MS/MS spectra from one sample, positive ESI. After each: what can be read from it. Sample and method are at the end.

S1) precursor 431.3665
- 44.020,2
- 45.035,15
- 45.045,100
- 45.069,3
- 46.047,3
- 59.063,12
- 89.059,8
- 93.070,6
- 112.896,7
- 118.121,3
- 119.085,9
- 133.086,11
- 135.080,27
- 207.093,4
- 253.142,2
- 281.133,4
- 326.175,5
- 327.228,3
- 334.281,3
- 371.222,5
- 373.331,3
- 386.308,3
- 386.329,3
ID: By mass alone: 93.070 C7H9+, 89.059 C4H9O2+.

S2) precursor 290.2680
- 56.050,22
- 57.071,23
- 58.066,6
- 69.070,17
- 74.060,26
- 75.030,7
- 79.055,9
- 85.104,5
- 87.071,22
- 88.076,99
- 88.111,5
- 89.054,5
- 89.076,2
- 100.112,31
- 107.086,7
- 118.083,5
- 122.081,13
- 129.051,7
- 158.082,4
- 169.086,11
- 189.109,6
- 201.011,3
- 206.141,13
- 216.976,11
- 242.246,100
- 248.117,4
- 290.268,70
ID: Ion formula C16H36NO3+; adduct and structure open. Likely class: Organonitrogen compounds. This scan alone may not settle the call. Confidence 0.98.
Peaks: 290.268 precursor; 122.081 C4H12NO3+; 107.086 C8H11+; 100.112 C6H14N+; 88.076 C4H10NO+; 79.055 C6H7+; 74.060 C3H8NO+; 69.070 C5H9+; 56.050 C3H6N+

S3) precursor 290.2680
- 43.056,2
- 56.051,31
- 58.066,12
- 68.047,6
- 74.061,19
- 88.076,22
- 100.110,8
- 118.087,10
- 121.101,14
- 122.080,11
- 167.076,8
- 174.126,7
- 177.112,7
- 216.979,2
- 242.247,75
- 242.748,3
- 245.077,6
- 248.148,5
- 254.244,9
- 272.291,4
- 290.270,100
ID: Best ion formula, uncertain: C16H36NO3+. This scan alone may not settle the call. Confidence 0.75.
Structure candidates for C16H32O3 [M+NH4]+, most likely first: 16-hydroxypalmitic acid, O=C(O)CCCCCCCCCCCCCCCO 0.12; something else 0.88
Peaks: 290.270 precursor; 242.247 C15H32NO+ (loss of CH4O2); 122.080 C4H12NO3+; 121.101 C9H13+; 118.087 C5H12NO2+; 88.076 C4H10NO+; 58.066 C3H8N+

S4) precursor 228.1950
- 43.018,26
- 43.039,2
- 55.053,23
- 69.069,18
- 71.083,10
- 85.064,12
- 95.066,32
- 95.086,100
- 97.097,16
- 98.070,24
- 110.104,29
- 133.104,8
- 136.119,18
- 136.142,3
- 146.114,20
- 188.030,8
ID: Ion formula C13H26NO2+; adduct and structure open.

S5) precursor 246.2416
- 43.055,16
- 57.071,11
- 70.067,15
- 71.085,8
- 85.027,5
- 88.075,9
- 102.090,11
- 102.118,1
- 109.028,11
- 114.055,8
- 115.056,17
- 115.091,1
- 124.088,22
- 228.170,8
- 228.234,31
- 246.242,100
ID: C14H32NO2+; most likely C14H31NO2 as [M+H]+. No structure assigned.

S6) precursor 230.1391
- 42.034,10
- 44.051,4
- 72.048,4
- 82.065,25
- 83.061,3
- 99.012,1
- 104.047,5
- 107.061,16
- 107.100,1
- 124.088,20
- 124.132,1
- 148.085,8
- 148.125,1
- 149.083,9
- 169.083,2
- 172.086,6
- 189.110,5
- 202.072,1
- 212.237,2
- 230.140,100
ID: Best ion formula, uncertain: C12H16N5+. The call may need more than this one scan. Confidence 0.79.
Peaks: 230.140 precursor; 172.086 C10H10N3+ (loss of C2H6N2); 149.083 C7H9N4+ (loss of C5H7N); 107.061 C6H7N2+; 83.061 C4H7N2+; 82.065 C5H8N+; 42.034 C2H4N+

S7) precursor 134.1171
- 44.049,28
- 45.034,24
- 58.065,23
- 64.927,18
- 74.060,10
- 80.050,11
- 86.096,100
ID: C6H16NO2+; most likely C6H15NO2 as [M+H]+. No structure assigned. Confidence 0.89.
Peaks: 86.096 C5H12N+ (loss of CH4O2); 74.060 C3H8NO+ (loss of C3H8O); 58.065 C3H8N+ (loss of C3H8O2); 45.034 C2H5O+ (loss of C4H11NO); 44.049 C2H6N+ (loss of C4H10O2)

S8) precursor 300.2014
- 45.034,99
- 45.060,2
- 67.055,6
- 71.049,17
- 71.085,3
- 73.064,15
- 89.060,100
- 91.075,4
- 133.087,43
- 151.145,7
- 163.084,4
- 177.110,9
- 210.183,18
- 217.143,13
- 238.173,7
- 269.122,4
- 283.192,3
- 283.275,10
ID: Likely Hexaethylene glycol, OCCOCCOCCOCCOCCOCCO (C12H26O7, [M+NH4]+). Confidence 0.88.
Structure candidates for C12H26O7 [M+NH4]+, most likely first: Hexaethylene glycol, OCCOCCOCCOCCOCCOCCO 0.88; something else 0.12
Peaks: 217.143 C11H21O4+ (loss of CH9NO3); 91.075 C4H11O2+ (*CCOCCO); 89.060 C4H9O2+ (*CCOCCO); 73.064 C4H9O+; 71.049 C4H7O+; 67.055 C5H7+; 45.034 C2H5O+

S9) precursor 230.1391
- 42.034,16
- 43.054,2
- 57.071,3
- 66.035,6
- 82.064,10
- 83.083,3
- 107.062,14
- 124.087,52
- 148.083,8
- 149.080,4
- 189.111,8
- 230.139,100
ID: Best ion formula, uncertain: C12H16N5+. The call may need more than this one scan. Confidence 0.79.
Peaks: 230.139 precursor; 124.087 C6H10N3+; 42.034 C2H4N+

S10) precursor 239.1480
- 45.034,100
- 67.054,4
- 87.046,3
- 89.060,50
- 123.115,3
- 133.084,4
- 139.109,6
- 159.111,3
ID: Tentatively pentaethylene glycol, OCCOCCOCCOCCOCCO (C10H22O6, [M+H]+). Likely class: Organooxygen compounds. Confidence 0.66.
Structure candidates for C10H22O6 [M+H]+, most likely first: pentaethylene glycol, OCCOCCOCCOCCOCCO 0.66; something else 0.34
Peaks: 89.060 C4H9O2+; 45.034 C2H5O+

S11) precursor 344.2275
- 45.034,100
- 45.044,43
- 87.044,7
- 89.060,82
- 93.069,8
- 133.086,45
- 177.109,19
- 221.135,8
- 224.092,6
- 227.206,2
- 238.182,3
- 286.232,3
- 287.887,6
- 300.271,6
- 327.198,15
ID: Tentatively heptaethylene glycol, OCCOCCOCCOCCOCCOCCOCCO (C14H30O8, [M+NH4]+). The call may need more than this one scan. Confidence 0.58.
Structure candidates for C14H30O8 [M+NH4]+, most likely first: heptaethylene glycol, OCCOCCOCCOCCOCCOCCOCCO 0.58; something else 0.42
Peaks: 133.086 C6H13O3+; 93.069 C7H9+; 89.060 C4H9O2+; 87.044 C4H7O2+; 45.034 C2H5O+

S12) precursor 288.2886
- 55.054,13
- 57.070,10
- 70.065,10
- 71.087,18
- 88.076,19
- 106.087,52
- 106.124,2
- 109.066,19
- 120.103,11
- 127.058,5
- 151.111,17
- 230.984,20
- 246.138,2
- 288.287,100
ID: By mass alone: 88.076 C4H10NO+, 70.065 C4H8N+, 57.070 C4H9+, 55.054 C4H7+. Often a marker: 70.065 (proline immonium); isomers are possible.

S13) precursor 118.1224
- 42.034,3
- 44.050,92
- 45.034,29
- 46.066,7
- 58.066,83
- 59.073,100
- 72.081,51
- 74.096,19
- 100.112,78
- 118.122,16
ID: Likely N,N-Diethylethanolamine, CCN(CC)CCO (C6H15NO, [M+H]+). Likely class: Organonitrogen compounds. Confidence 0.80.
Structure candidates for C6H15NO [M+H]+, most likely first: N,N-Diethylethanolamine, CCN(CC)CCO 0.80; something else 0.20
Peaks: 118.122 precursor; 100.112 C6H14N+ (loss of H2O); 74.096 C4H12N+ (loss of C2H4O); 72.081 C4H10N+ (loss of C2H6O); 58.066 C3H8N+ (loss of C3H8O); 46.066 C2H8N+ (loss of C4H8O); 45.034 C2H5O+ (loss of C4H11N); 44.050 C2H6N+ (loss of C4H10O)

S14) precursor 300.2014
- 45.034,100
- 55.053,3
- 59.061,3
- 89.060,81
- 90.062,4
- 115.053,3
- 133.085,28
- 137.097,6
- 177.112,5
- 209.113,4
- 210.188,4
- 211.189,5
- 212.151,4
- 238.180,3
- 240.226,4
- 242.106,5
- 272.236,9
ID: Likely Hexaethylene glycol, OCCOCCOCCOCCOCCOCCO (C12H26O7, [M+NH4]+). Confidence 0.89.
Structure candidates for C12H26O7 [M+NH4]+, most likely first: Hexaethylene glycol, OCCOCCOCCOCCOCCOCCO 0.89; something else 0.11
Peaks: 137.097 C9H13O+; 133.085 C6H13O3+ (*CCOCCOCCO); 89.060 C4H9O2+ (*CCOCCO); 45.034 C2H5O+

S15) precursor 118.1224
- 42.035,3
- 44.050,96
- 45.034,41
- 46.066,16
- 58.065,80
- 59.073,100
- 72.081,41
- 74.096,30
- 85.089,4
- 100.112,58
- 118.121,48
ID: Likely N,N-Diethylethanolamine, CCN(CC)CCO (C6H15NO, [M+H]+). Likely class: Organonitrogen compounds. Confidence 0.80.
Structure candidates for C6H15NO [M+H]+, most likely first: N,N-Diethylethanolamine, CCN(CC)CCO 0.80; something else 0.20
Peaks: 118.121 precursor; 100.112 C6H14N+ (loss of H2O); 74.096 C4H12N+ (loss of C2H4O); 72.081 C4H10N+ (loss of C2H6O); 58.065 C3H8N+ (loss of C3H8O); 46.066 C2H8N+ (loss of C4H8O); 45.034 C2H5O+ (loss of C4H11N); 44.050 C2H6N+ (loss of C4H10O)

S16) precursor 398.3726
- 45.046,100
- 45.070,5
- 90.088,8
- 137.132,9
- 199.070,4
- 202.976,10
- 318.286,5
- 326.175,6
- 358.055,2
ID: By mass alone: 137.132 C10H17+, 45.070 C3H9+. Ranked ion formulas (unconfirmed): C23H48N3O2+ (52% of fragment height).

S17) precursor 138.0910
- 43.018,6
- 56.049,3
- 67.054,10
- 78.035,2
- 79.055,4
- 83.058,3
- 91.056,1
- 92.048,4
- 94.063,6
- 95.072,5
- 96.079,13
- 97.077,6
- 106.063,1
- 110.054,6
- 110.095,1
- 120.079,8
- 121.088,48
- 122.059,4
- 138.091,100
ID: Best ion formula, uncertain: C8H12NO+. The call may need more than this one scan. Confidence 0.81.
Structure candidates, most likely first: 2,4,6-Trimethylpyridine 1-oxide, Cc1cc(C)[n+]([O-])c(C)c1 as [M+H]+ 0.08; 1-hydroxy-3,4,5-trimethylpyridin-1-ium, Cc1c[n+](O)cc(C)c1C as [M]+ 0.07; 1-hydroxy-2,3,6-trimethylpyridin-1-ium, Cc1ccc(C)[n+](O)c1C as [M]+ 0.06; 1-hydroxy-2,3,4-trimethylpyridin-1-ium, Cc1cc[n+](O)c(C)c1C as [M]+ 0.04; something else 0.75
Peaks: 138.091 precursor; 121.088 C8H11N+•; 79.055 C6H7+ (loss of C2H5NO); 67.054 C5H7+ (loss of C3H5NO); 56.049 C3H6N+ (loss of C5H6O); 43.018 C2H3O+ (loss of C6H9N)

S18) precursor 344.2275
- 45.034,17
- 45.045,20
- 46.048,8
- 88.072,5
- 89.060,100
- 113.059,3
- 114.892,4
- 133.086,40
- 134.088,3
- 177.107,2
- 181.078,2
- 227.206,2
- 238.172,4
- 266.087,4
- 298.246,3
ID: By mass alone: 89.060 C4H9O2+, 45.034 C2H5O+. Often a marker: 89.060 (polyethylene glycol unit); isomers are possible.

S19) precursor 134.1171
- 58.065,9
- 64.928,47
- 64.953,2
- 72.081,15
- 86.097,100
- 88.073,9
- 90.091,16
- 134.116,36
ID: C6H16NO2+; most likely C6H15NO2 as [M+H]+. No structure assigned. Confidence 0.90.
Peaks: 134.116 precursor; 90.091 C4H12NO+ (loss of C2H4O); 86.097 C5H12N+ (loss of CH4O2); 72.081 C4H10N+ (loss of C2H6O2); 58.065 C3H8N+ (loss of C3H8O2)

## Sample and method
Organism: Homo sapiens
Instrument: 6545 Q-TOF LC/MS
Project: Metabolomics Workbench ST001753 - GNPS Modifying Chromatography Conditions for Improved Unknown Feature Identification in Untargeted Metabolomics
